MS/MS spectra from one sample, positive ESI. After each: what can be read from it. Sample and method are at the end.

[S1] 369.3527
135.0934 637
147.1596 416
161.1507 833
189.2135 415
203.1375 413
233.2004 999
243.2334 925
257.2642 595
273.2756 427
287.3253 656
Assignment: Ion formula C27H45+; adduct and structure open. This scan alone may not settle the call. Some main peaks are unassigned, so the spectrum may be mixed. Elutes at 1831 s.

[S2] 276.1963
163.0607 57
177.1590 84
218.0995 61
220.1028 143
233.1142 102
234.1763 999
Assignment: Tentative composition C17H26NO2+. Some main peaks are unassigned, so the spectrum may be mixed. Elutes at 1777 s.

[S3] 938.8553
565.6306 999 C39H81O+
921.8739 860
934.6323 132
Assignment: C61H112NO5+; most likely C61H108O5 as [M+NH4]+. No structure assigned. Estimated probability 0.81. Elutes at 1758 s.

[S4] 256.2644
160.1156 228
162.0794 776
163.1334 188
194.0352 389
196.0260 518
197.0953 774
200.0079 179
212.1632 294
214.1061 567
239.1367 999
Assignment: Tentative composition C16H34NO+. This scan alone may not settle the call. Some main peaks are unassigned, so the spectrum may be mixed. Elutes at 1836 s.

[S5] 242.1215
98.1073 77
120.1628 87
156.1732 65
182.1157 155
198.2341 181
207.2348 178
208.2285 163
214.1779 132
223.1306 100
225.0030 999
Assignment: Tentative composition C12H20NO2S+. This scan alone may not settle the call. Some main peaks are unassigned, so the spectrum may be mixed. Elutes at 1828 s.

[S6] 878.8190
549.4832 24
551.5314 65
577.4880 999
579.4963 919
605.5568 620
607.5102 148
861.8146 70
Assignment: Ion formula C55H108NO6+; adduct and structure open. Elutes at 1743 s.

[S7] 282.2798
95.0856 52 C7H11+ loss of C11H25NO
97.1012 86 C7H13+ loss of C11H23NO
111.1170 65 C8H15+ loss of C10H21NO
114.0916 84 C6H12NO+ loss of C12H24
128.1073 60 C7H14NO+ loss of C11H22
135.1170 57 C10H15+ loss of C8H21NO
149.1328 55 C11H17+ loss of C7H19NO
247.2426 196 C18H31+ loss of H2O + NH3
265.2532 207 C18H33O+ loss of NH3
282.2797 999 C18H36NO+ (precursor)
Assignment: Tentatively the lipid FA 18:1 amide (C18H35NO, [M+H]+). Estimated probability 0.61. Elutes at 1797 s.

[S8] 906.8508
577.4969 55
579.5767 123
605.5517 999 C39H73O4+
607.5922 375
633.5840 103 C41H77O4+
635.6589 28
889.9105 31
Assignment: Ion formula C57H112NO6+; adduct and structure open. Likely class: Glycerolipids. This scan alone may not settle the call. Estimated probability 0.97. Elutes at 1781 s.

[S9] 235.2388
118.1229 999 C6H16NO+ loss of C6H15NO
132.1386 74 C7H18NO+ loss of C5H13NO
Assignment: Tentative composition C12H31N2O2+. Estimated probability 0.61. Elutes at 1834 s.

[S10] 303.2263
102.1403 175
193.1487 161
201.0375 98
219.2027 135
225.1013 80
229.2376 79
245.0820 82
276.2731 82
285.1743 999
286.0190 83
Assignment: Tentative composition C13H32N2NaO4+. Another ion of the same compound would help confirm this. Some main peaks are unassigned, so the spectrum may be mixed. Elutes at 1816 s.

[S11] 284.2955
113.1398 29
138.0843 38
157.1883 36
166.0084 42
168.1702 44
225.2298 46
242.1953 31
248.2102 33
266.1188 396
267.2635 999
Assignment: Tentative composition C18H38NO+. Some main peaks are unassigned, so the spectrum may be mixed. Elutes at 1865 s.

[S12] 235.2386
118.1230 999 C6H16NO+ loss of C6H15NO
132.1384 57 C7H18NO+ loss of C5H13NO
Assignment: Tentative composition C12H31N2O2+. This scan alone may not settle the call. Estimated probability 0.80. Elutes at 1856 s.

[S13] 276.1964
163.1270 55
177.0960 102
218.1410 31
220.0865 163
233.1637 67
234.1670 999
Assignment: Ion formula C17H26NO2+; adduct and structure open. This scan alone may not settle the call. Some main peaks are unassigned, so the spectrum may be mixed. Elutes at 1787 s.

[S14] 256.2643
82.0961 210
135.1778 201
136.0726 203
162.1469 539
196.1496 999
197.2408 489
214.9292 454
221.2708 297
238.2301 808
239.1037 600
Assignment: Tentative composition C16H34NO+. This scan alone may not settle the call. Some main peaks are unassigned, so the spectrum may be mixed. Elutes at 1804 s.

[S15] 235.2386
118.1230 999 C6H16NO+ loss of C6H15NO
132.1386 93 C7H18NO+ loss of C5H13NO
Assignment: Tentative composition C12H31N2O2+. Estimated probability 0.68. Elutes at 1824 s.

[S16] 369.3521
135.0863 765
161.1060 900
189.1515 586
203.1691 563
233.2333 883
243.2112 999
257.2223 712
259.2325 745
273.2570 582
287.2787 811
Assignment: Tentative composition C27H45+. Some main peaks are unassigned, so the spectrum may be mixed. Elutes at 1762 s.

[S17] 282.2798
95.0857 53 C7H11+ loss of C11H25NO
97.1013 92 C7H13+ loss of C11H23NO
109.1016 57 C8H13+ loss of C10H23NO
111.1173 70 C8H15+ loss of C10H21NO
114.0917 72 C6H12NO+ loss of C12H24
128.1076 53 C7H14NO+ loss of C11H22
135.1174 54 C10H15+ loss of C8H21NO
247.2430 227 C18H31+ loss of H2O + NH3
265.2538 199 C18H33O+ loss of NH3
282.2802 999 C18H36NO+ (precursor)
Assignment: Tentatively the lipid FA 18:1 amide (C18H35NO, [M+H]+). Estimated probability 0.61. Elutes at 1807 s.

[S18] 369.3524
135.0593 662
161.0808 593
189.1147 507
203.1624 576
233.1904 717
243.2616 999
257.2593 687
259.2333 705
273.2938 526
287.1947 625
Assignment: Ion formula C27H45+; adduct and structure open. This scan alone may not settle the call. Some main peaks are unassigned, so the spectrum may be mixed. Elutes at 1784 s.

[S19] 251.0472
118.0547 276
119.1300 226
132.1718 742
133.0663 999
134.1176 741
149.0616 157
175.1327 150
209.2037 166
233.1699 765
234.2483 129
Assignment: No formula scored well. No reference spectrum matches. Elutes at 1750 s.

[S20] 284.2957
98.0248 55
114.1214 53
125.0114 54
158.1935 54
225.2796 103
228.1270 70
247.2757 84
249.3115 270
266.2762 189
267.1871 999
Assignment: Tentative composition C18H38NO+. Some main peaks are unassigned, so the spectrum may be mixed. Elutes at 1833 s.

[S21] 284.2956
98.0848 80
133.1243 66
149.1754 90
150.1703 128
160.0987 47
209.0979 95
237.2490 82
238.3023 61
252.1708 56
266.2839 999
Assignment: Ion formula C18H38NO+; adduct and structure open. Elutes at 1854 s.

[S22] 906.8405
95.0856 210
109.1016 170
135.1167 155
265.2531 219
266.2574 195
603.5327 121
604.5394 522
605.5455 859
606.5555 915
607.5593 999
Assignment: Ion formula C57H110NO6+; adduct and structure open. The selected precursor is its M+2 isotope peak. Elutes at 1736 s.

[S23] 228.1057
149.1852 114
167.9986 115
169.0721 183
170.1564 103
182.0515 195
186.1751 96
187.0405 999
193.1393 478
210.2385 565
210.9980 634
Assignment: Tentative composition C11H18NO2S+. This scan alone may not settle the call. Some main peaks are unassigned, so the spectrum may be mixed. Elutes at 1858 s.

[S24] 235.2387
118.1228 999 C6H16NO+ loss of C6H15NO
132.1386 72 C7H18NO+ loss of C5H13NO
Assignment: Tentative composition C12H31N2O2+. Estimated probability 0.68. Elutes at 1781 s.

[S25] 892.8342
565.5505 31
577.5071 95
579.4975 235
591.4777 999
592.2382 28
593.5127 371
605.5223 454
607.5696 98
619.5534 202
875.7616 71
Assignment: Tentative composition C56H110NO6+. Some main peaks are unassigned, so the spectrum may be mixed. Elutes at 1755 s.

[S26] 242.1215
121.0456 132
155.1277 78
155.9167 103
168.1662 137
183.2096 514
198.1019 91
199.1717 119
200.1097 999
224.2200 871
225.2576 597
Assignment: Tentative composition C12H20NO2S+. This scan alone may not settle the call. Some main peaks are unassigned, so the spectrum may be mixed. Elutes at 1803 s.

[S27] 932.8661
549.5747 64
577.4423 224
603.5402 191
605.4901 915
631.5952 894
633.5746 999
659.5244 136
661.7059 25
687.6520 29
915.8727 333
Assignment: Ion formula C59H114NO6+; adduct and structure open. Elutes at 1769 s.

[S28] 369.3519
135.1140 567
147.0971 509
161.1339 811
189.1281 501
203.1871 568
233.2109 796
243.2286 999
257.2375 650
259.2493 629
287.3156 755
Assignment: Ion formula C27H45+; adduct and structure open. This scan alone may not settle the call. Some main peaks are unassigned, so the spectrum may be mixed. Elutes at 1773 s.

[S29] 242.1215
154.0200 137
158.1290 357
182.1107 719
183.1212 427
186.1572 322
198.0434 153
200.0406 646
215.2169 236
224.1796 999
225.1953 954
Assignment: No formula scored well. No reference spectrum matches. Elutes at 1849 s.

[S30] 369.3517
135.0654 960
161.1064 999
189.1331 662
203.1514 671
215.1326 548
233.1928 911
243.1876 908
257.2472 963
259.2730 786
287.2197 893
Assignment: Tentative composition C27H45+. This scan alone may not settle the call. Some main peaks are unassigned, so the spectrum may be mixed. Elutes at 1742 s.

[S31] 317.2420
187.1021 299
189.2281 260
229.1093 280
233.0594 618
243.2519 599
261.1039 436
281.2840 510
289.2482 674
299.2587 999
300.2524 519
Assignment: Neutral losses: CO to 289.2482. No formula scored well. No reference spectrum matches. Elutes at 1844 s.

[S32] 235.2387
118.1229 999 C6H16NO+ loss of C6H15NO
132.1387 64 C7H18NO+ loss of C5H13NO
Assignment: Tentative composition C12H31N2O2+. Estimated probability 0.67. Elutes at 1802 s.

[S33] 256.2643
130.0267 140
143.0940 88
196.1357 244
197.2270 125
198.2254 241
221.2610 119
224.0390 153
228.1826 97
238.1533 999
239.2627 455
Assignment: Tentative composition C16H34NO+. This scan alone may not settle the call. Some main peaks are unassigned, so the spectrum may be mixed. Elutes at 1860 s.

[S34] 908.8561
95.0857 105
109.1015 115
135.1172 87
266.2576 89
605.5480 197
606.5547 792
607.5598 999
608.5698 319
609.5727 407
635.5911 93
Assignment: Tentative composition C57H112NO6+. The selected precursor is its M+2 isotope peak. Elutes at 1774 s.

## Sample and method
Sample origin: Homo sapiens
MS platform: LTQ Orbitrap Velos
Sample: material: cells; treatment: mock infection; strain: HEK293T-ACE2
Dataset: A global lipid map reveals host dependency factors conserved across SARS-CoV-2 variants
